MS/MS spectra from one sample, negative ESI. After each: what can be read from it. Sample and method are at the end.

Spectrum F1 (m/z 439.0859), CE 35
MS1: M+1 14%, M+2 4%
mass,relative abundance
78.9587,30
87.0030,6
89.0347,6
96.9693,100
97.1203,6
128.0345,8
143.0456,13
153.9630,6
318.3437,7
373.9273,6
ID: Best ion formula, uncertain: C12H24O15P-. This scan alone may not settle the call. (p = 0.71). tR 6.5 min.
Peak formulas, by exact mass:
- 78.9587: O3P-
- 96.9693: H2O4P-
Ranked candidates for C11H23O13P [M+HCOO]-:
- 0.06 O=P(O)(O)OC1C(CO)OC(OC(CO)C(O)C(O)CO)C(O)C1O
- 0.04 O=P(O)(O)OCC(OC1OC(CO)C(O)C(O)C1O)C(O)C(O)CO
- 0.90 other

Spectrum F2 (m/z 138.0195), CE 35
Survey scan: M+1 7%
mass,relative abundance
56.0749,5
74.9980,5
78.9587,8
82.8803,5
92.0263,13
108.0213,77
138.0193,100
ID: C6H4NO3-; most likely C6H5NO3 as [M-H]-. No structure assigned. tR 6.3 min.

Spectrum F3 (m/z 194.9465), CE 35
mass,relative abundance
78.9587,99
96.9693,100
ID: Reads as inorganic or metal-containing ion. (p = 0.80). tR 6.4 min.

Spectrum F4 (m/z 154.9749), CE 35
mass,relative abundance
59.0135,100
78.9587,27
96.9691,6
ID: [M-H]- of C2H5O6P; best candidate, uncertain: 2-Phosphoglycolic Acid, O=C(O)COP(=O)(O)O. (p = 0.70). tR 6.5 min.
Peak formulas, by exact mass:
- 59.0135: C2H3O2- (loss of HO4P)
- 78.9587: O3P- (loss of C2H4O3)
- 96.9691: H2O4P- (loss of C2H2O2)
Ranked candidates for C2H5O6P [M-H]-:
- 0.70 2-Phosphoglycolic Acid, O=C(O)COP(=O)(O)O
- 0.30 other

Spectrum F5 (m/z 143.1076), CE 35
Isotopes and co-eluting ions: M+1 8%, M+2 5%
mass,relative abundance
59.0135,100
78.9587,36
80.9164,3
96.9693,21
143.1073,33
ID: C8H15O2-; most likely C8H16O2 as [M-H]-. No structure assigned. This scan alone may not settle the call. (p = 0.79). tR 6.4 min.
Peak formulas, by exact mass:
- 59.0135: C2H3O2- (loss of C6H12)
- 143.1073: precursor
Ranked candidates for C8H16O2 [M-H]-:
- 0.25 octanoate, CCCCCCCC(=O)O
- 0.05 Hexyl acetate, CCCCCCOC(C)=O
- 0.70 other

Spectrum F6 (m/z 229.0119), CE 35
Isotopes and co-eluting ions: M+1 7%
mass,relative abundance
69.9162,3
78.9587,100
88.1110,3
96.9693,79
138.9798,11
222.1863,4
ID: [M-H]- of C5H11O8P; best candidate, uncertain: Ribose-5-phosphate, O=CC(O)C(O)C(O)COP(=O)(O)O. (p = 0.59). tR 6.5 min.
Peak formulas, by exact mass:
- 78.9587: O3P-
- 96.9693: H2O4P-
- 138.9798: C2H4O5P- (loss of C3H6O3)
Ranked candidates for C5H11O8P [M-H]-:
- 0.59 Ribose-5-phosphate, O=CC(O)C(O)C(O)COP(=O)(O)O
- 0.08 Ribose 5-phosphate, O=P(O)(O)OCC1OC(O)C(O)C1O
- 0.33 other

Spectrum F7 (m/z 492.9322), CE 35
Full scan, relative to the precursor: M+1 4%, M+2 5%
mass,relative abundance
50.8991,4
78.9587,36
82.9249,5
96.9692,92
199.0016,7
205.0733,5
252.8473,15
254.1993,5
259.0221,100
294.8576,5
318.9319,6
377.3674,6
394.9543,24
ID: Reads as inorganic or metal-containing ion. (p = 0.80). tR 6.5 min.

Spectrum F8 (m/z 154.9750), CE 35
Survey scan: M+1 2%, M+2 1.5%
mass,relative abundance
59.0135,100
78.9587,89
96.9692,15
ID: [M-H]- of C2H5O6P; best candidate, uncertain: 2-Phosphoglycolic Acid, O=C(O)COP(=O)(O)O. (p = 0.70). tR 6.4 min.
Peak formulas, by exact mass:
- 59.0135: C2H3O2- (loss of HO4P)
- 78.9587: O3P- (loss of C2H4O3)
- 96.9692: H2O4P- (loss of C2H2O2)
Ranked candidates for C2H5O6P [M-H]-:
- 0.70 2-Phosphoglycolic Acid, O=C(O)COP(=O)(O)O
- 0.30 other

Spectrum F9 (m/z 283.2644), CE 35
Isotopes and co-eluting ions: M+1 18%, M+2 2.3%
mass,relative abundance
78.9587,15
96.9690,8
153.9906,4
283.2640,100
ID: Best ion formula, uncertain: C18H35O2-. tR 6.3 min.

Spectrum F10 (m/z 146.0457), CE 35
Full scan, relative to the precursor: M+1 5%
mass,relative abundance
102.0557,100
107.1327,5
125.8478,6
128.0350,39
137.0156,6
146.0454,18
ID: [M-H]- of C5H9NO4; a weak lead is glutamic acid, NC(CCC(=O)O)C(=O)O or something close to it. Likely class: Carboxylic acids and derivatives. (p = 0.64). tR 6.4 min.
Peak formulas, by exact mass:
- 102.0557: C4H8NO2- (loss of CO2)
- 128.0350: C5H6NO3- (loss of H2O)
- 146.0454: precursor
Ranked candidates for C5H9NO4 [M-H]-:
- 0.32 glutamic acid, NC(CCC(=O)O)C(=O)O
- 0.04 threo-beta-Methylaspartic acid, CC(C(=O)O)C(N)C(=O)O
- 0.64 other

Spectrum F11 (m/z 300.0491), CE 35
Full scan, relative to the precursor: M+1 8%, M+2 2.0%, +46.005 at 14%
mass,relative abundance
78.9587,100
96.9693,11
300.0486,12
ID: [M-H]- of C8H16NO9P; best candidate, uncertain: N-Acetyl-D-Glucosamine 6-Phosphate, CC(=O)NC1C(O)OC(COP(=O)(O)O)C(O)C1O. Likely class: Organooxygen compounds. (p = 0.60). tR 6.3 min.
Peak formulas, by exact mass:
- 78.9587: O3P-
- 96.9693: H2O4P-
- 300.0486: precursor
Ranked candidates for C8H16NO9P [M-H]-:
- 0.60 N-Acetyl-D-Glucosamine 6-Phosphate, CC(=O)NC1C(O)OC(COP(=O)(O)O)C(O)C1O
- 0.07 CC(=O)NC(C=O)C(O)C(O)C(O)COP(=O)(O)O
- 0.33 other

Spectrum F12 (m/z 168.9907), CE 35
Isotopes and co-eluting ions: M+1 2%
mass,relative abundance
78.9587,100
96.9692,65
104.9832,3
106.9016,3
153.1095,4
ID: [M-H]- of C3H7O6P; a weak lead is Dihydroxyacetone phosphate, O=C(CO)COP(=O)(O)O or something close to it. (p = 0.65). tR 6.4 min.
Peak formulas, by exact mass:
- 78.9587: O3P- (loss of C3H6O3)
- 96.9692: H2O4P- (loss of C3H4O2)
Ranked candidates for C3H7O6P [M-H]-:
- 0.47 Dihydroxyacetone phosphate, O=C(CO)COP(=O)(O)O
- 0.20 Glyceraldehyde 3-phosphate, O=CC(O)COP(=O)(O)O
- 0.33 other

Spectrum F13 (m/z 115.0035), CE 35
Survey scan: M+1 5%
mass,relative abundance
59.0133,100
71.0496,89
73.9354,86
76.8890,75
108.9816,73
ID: Ion formula C4H3O4-; adduct and structure open. This scan alone may not settle the call. Some main peaks are unassigned, so the spectrum may be mixed. tR 6.5 min.

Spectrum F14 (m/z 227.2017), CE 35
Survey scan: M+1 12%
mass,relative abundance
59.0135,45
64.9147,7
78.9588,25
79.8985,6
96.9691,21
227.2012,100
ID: Ion formula C14H27O2-; adduct and structure open. tR 6.5 min.

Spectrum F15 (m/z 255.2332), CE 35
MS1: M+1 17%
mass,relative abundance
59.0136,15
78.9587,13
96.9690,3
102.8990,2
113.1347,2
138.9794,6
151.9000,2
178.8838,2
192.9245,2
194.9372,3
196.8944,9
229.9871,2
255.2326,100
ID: Best ion formula, uncertain: C16H31O2-. tR 6.3 min.

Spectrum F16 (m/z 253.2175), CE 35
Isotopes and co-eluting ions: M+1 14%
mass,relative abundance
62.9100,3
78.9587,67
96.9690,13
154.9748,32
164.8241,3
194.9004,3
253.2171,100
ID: Best ion formula, uncertain: C16H29O2-. Some main peaks are unassigned, so the spectrum may be mixed. tR 6.4 min.

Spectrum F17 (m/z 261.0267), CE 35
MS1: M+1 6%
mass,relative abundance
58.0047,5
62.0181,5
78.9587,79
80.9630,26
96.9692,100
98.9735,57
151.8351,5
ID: Reads as inorganic or metal-containing ion. (p = 0.80). tR 6.4 min.

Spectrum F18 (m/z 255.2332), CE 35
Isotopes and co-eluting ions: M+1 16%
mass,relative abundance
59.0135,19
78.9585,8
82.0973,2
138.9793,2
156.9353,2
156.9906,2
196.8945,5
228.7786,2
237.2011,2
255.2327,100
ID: Best ion formula, uncertain: C16H31O2-. (p = 0.64). tR 6.4 min.
Peak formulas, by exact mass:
- 59.0135: C2H3O2-
- 255.2327: precursor

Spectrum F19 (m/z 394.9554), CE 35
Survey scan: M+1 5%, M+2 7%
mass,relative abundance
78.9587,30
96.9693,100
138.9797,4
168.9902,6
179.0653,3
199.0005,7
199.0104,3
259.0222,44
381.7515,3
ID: Reads as inorganic or metal-containing ion. (p = 0.80). tR 6.5 min.

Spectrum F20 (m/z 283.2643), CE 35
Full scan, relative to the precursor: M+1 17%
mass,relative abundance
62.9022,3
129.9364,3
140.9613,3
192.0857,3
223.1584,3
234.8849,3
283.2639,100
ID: Best ion formula, uncertain: C18H35O2-. tR 6.5 min.

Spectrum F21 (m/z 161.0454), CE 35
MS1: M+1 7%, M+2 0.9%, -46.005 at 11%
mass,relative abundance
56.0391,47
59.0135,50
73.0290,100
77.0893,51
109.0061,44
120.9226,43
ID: Ion formula C6H9O5-; adduct and structure open. Some main peaks are unassigned, so the spectrum may be mixed. tR 6.3 min.

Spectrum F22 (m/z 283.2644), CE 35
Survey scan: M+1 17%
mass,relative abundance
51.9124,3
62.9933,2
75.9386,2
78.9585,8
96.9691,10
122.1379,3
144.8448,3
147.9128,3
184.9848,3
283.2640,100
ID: Best ion formula, uncertain: C18H35O2-. tR 6.4 min.

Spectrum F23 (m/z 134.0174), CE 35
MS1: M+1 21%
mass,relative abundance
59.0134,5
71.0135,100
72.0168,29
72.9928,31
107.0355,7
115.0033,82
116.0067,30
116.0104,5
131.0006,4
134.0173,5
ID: [M-H]- of C4H6O5, probably Malic acid, O=C(O)CC(O)C(=O)O. What was isolated is the M+1 isotope of that ion. (p = 0.77). tR 6.3 min.

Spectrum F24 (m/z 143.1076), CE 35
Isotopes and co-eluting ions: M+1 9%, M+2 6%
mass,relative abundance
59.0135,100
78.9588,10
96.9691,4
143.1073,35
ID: C8H15O2-; most likely C8H16O2 as [M-H]-. No structure assigned. This scan alone may not settle the call. (p = 0.79). tR 6.3 min.
Peak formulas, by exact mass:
- 59.0135: C2H3O2- (loss of C6H12)
- 143.1073: precursor
Ranked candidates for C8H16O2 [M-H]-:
- 0.25 octanoate, CCCCCCCC(=O)O
- 0.05 Hexyl acetate, CCCCCCOC(C)=O
- 0.70 other

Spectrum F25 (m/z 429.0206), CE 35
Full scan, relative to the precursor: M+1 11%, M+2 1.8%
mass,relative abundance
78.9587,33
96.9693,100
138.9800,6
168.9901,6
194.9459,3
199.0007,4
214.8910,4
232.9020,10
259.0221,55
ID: C9H19O15P2-; most likely C9H20O15P2 as [M-H]-. No structure assigned. Likely class: Organooxygen compounds. (p = 0.84). tR 6.3 min.
Peak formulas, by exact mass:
- 78.9587: O3P-
- 96.9693: H2O4P-
- 138.9800: C2H4O5P-
- 168.9901: C3H6O6P-
- 259.0221: C6H12O9P-
Ranked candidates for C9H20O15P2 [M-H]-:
- 0.23 O=C(C(O)C(O)C(O)COP(=O)(O)O)C(O)C(O)C(O)COP(=O)(O)O (in silico)
- 0.77 other

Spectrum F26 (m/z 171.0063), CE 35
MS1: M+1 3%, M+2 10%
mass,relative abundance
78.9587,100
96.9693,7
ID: [M-H]- of C3H9O6P; best candidate, uncertain: Glycerol 3-phosphate, O=P(O)(O)OCC(O)CO. (p = 0.53). tR 6.3 min.
Peak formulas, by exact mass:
- 78.9587: O3P- (loss of C3H8O3)
- 96.9693: H2O4P- (loss of C3H6O2)
Ranked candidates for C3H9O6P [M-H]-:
- 0.53 Glycerol 3-phosphate, O=P(O)(O)OCC(O)CO
- 0.23 Glycerol 2-phosphate, O=P(O)(O)OC(CO)CO
- 0.24 other

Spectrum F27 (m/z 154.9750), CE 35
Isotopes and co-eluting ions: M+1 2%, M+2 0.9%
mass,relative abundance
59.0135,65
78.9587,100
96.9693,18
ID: [M-H]- of C2H5O6P; best candidate, uncertain: 2-Phosphoglycolic Acid, O=C(O)COP(=O)(O)O. (p = 0.70). tR 6.3 min.
Peak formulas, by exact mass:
- 59.0135: C2H3O2- (loss of HO4P)
- 78.9587: O3P- (loss of C2H4O3)
- 96.9693: H2O4P- (loss of C2H2O2)
Ranked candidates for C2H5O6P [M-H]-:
- 0.70 2-Phosphoglycolic Acid, O=C(O)COP(=O)(O)O
- 0.30 other

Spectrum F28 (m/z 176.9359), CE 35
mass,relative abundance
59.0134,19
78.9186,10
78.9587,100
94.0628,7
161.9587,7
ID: Losses from the precursor: H3PO4 to 78.9587. tR 6.4 min.

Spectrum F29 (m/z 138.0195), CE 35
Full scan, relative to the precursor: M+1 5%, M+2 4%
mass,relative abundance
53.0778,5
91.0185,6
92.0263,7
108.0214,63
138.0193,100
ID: C6H4NO3-; most likely C6H5NO3 as [M-H]-. No structure assigned. tR 6.4 min.

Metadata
Species: Vibrio cholerae
Acquired on: Thermo Fusion Orbitrap
Material: bacterial cells
Method: hilic neg
Strain: N16961 background
Sample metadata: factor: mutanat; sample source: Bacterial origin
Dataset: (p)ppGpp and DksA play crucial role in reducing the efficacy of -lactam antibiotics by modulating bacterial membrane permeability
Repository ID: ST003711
